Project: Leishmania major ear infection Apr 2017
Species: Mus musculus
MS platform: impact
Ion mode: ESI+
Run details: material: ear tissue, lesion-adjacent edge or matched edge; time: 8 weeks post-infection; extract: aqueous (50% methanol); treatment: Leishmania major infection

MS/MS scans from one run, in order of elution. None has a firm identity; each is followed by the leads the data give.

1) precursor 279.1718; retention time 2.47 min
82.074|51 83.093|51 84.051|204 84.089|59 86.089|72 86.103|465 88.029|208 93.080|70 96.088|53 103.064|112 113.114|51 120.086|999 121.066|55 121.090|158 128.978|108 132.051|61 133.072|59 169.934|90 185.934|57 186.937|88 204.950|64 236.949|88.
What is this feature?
Tentative composition C15H23N2O3+. Some main peaks are unassigned, so the spectrum may be mixed.

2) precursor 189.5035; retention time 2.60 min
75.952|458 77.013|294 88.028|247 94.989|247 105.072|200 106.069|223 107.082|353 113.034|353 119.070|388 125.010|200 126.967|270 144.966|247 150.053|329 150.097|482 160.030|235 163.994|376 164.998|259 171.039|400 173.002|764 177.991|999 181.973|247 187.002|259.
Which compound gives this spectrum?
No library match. Formula: undetermined.

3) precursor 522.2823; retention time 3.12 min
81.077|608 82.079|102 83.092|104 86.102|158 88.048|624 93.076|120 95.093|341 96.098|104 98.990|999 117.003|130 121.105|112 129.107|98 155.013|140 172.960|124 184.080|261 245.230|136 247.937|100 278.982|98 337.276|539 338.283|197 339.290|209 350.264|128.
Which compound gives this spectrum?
Tentative composition C24H45NO9P+. Some main peaks are unassigned, so the spectrum may be mixed.

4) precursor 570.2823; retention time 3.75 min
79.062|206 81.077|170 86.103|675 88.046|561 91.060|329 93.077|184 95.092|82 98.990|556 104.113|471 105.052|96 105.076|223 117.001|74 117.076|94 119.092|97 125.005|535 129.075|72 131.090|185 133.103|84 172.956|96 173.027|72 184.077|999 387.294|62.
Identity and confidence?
Tentative composition C28H45NO9P+. This spectrum alone may not be enough to confirm it. Some main peaks are unassigned, so the spectrum may be mixed.

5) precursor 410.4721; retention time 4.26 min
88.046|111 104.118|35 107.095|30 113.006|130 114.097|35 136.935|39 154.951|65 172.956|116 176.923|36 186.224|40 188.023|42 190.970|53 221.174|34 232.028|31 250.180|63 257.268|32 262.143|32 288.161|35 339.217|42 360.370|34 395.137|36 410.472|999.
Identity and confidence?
Tentative composition C28H60N+.

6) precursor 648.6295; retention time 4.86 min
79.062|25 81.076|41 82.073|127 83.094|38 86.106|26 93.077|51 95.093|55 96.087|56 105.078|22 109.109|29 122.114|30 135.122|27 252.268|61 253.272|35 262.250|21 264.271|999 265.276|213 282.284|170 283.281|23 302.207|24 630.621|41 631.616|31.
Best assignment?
Likely formula C42H81NO3 ([M+H]+, ion C42H82NO3+). Likely class: Sphingolipids. This scan alone may not settle the call.
Peaks: m/z 630.621 C42H80NO2+ | m/z 264.271 C18H34N+ | m/z 252.268 C17H34N+

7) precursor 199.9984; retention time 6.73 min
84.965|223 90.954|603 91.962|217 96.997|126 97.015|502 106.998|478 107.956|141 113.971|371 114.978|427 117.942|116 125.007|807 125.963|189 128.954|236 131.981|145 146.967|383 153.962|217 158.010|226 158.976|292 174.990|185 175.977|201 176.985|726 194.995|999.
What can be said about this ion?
Likely inorganic or metal-containing ion.
